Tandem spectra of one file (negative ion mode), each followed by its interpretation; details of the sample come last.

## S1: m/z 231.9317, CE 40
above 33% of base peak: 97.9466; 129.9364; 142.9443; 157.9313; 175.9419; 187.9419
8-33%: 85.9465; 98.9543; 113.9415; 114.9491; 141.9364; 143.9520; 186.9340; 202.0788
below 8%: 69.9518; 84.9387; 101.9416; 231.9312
Likely inorganic or metal-containing ion. Confidence 0.80. RT 0.2 min.

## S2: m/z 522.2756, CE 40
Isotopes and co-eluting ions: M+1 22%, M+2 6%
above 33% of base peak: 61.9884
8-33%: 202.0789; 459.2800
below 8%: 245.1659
Candidate ion formulas, none certain: C33H36N3O3- (100% of fragment height). RT 0.2 min.

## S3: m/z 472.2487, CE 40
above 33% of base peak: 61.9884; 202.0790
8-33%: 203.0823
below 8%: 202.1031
Candidate ion formulas, none certain: C22H38N3O6S- (87% of fragment height). RT 0.2 min.

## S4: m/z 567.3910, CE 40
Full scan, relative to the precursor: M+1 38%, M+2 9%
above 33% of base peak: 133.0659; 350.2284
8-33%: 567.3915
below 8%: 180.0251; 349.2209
Candidate ion formulas, none certain: C33H59O3S2- (94% of fragment height). RT 0.2 min.

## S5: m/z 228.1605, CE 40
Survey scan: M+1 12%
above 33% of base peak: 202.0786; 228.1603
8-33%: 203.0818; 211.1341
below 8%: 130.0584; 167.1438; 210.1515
C12H22NO3-; most likely C12H23NO3 as [M-H]-. No structure assigned. Much of the strong signal is not assigned to this ion. RT 0.3 min.

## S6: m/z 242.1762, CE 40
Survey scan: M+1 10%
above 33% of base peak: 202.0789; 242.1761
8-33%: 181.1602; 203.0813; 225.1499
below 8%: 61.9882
C13H24NO3-; most likely C13H25NO3 as [M-H]-. No structure assigned. RT 0.2 min.

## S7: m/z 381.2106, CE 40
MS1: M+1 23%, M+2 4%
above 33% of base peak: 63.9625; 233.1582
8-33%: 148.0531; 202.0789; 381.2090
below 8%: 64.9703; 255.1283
Candidate ion formulas, none certain: C21H33O4S- (80% of fragment height). If right, neutral C21H34O4S, [M-H]-. If C21H33O4S-: peaks explained: 233.1582 C12H25O2S-, 64.9703 HO2S-. RT 0.2 min.

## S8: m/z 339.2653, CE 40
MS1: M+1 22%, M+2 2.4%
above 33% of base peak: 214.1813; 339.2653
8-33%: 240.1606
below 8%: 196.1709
Likely CUDA (internal standard), O=C(O)CCCCCCCCCCCNC(=O)NC1CCCCC1 or a close isomer (C19H36N2O3, [M-H]-). Confidence 0.75. RT 0.2 min.
Peaks: 339.2653 C19H35N2O3- precursor; 240.1606 C13H22NO3-; 214.1813 C12H24NO2-; 196.1709 C12H22NO-
Structure candidates for C19H36N2O3 [M-H]-, most likely first: CUDA (internal standard), O=C(O)CCCCCCCCCCCNC(=O)NC1CCCCC1 (75%); not listed (25%)

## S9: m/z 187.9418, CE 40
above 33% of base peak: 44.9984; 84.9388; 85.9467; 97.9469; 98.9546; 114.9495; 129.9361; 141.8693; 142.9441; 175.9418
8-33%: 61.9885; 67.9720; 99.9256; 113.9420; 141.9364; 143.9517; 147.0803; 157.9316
Likely inorganic or metal-containing ion. Confidence 0.80. RT 0.2 min.

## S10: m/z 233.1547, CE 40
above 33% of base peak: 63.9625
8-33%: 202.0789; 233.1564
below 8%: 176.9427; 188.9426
Tentative composition C15H21O2-. Much of the strong signal is not assigned to this ion. RT 0.2 min.

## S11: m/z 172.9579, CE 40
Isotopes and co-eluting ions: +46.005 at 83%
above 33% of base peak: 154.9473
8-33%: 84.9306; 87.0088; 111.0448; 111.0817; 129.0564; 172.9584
Likely inorganic or metal-containing ion. Confidence 0.80. RT 0.2 min.

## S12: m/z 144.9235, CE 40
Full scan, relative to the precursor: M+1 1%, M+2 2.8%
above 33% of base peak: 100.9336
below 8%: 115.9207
Likely inorganic or metal-containing ion. Confidence 0.80. RT 0.2 min.

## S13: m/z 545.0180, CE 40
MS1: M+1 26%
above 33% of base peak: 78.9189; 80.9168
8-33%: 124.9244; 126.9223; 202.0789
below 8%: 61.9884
Likely inorganic or metal-containing ion. Confidence 0.80. RT 0.2 min.

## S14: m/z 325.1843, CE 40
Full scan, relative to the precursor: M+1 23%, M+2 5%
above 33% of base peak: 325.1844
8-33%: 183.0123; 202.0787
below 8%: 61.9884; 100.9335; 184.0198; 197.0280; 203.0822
Tentative composition C18H29O3S-. Class: Benzene and substituted derivatives. Confidence 0.79. RT 0.2 min.
Peaks: 325.1844 C18H29O3S- precursor; 197.0280 C9H9O3S-; 184.0198 C8H8O3S-•; 183.0123 C8H7O3S-

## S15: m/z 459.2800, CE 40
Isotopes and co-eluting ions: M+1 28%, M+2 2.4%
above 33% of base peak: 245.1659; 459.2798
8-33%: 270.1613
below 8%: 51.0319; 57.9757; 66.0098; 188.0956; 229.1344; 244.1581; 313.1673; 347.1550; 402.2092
Candidate ion formulas, none certain: C25H39N4O2S- (90% of fragment height). RT 0.2 min.

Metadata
Organism listed for the study: Gastrolobium bilobum
Instrument: Thermo Orbitrap Exploris 240
Sample metadata: treatment: untreated control; chromatography: HILIC; Acquity BEH (50 mm length × 2.1 mm i.d. 1.7 µm particle size); treatment factor: No Treatment; material: Plant
Data set: Untargeted analysis of Gastrolobium bilobum
